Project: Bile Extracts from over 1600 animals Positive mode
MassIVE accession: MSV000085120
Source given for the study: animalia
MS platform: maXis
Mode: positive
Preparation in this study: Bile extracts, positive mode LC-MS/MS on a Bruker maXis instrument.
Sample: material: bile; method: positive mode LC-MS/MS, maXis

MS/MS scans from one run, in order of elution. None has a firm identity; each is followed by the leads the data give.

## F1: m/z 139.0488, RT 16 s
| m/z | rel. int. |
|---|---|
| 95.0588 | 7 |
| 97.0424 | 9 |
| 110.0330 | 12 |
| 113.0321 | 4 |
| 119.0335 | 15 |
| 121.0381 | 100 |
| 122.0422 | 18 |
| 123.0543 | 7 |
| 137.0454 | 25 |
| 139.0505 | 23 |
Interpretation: Best ion formula, uncertain: C6H7N2O2+. The call may need more than this one scan. (p = 0.54).
Possible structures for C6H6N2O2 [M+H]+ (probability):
  Urocanic acid, O=C(O)C=Cc1cnc[nH]1, p=22%
  none of these, p=78%
Fragment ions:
  95.0588 C5H7N2+
  121.0381 C6H5N2O+

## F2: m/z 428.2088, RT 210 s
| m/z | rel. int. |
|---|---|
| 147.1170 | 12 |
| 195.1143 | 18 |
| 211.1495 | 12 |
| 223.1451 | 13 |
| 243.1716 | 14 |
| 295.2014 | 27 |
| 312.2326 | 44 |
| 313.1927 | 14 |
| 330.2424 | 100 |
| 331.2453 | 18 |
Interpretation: By mass alone: 147.1170 C11H15+. No formula scored well. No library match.

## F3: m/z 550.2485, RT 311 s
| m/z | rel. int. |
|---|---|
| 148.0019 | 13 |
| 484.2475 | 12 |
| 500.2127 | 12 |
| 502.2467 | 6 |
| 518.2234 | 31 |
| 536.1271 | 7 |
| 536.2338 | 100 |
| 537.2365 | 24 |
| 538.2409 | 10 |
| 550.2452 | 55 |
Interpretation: Losses from the precursor: CH4O to 518.2234. Tentative formulas, best first: C29H41KN3O3S+ (score 0.48, explains 77%). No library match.

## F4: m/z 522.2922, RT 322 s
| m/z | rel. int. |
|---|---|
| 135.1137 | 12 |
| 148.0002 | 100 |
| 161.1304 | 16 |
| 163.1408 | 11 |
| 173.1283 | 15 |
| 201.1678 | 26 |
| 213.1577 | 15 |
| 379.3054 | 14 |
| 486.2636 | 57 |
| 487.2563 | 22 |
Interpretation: Losses from the precursor: H2O + NH3 to 487.2563. No formula scored well. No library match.

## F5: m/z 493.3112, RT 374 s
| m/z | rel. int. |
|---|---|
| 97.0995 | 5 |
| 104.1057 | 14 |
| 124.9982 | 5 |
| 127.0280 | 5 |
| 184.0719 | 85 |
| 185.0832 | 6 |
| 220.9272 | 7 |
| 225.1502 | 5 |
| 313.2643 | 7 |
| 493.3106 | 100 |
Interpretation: By mass alone: 104.1057 C5H14NO+, 97.0995 C7H13+. Often a marker: 104.1057 (choline); isomers are possible. No formula scored well. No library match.

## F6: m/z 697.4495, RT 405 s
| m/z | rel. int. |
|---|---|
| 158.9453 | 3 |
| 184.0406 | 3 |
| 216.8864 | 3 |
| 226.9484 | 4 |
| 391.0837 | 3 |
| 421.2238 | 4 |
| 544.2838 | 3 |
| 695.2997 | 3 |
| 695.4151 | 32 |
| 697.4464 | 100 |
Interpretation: Best ion formula, uncertain: C36H66NaO11+. This ion alone may not settle the call.

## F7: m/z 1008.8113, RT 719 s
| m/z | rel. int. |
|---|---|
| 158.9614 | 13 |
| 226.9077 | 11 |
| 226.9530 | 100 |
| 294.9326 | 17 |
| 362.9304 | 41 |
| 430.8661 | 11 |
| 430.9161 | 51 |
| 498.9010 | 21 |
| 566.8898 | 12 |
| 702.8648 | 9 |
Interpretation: Best ion formula, uncertain: C61H111NNaO8+. This ion alone may not settle the call. Some main peaks are unassigned, so the spectrum may be mixed.
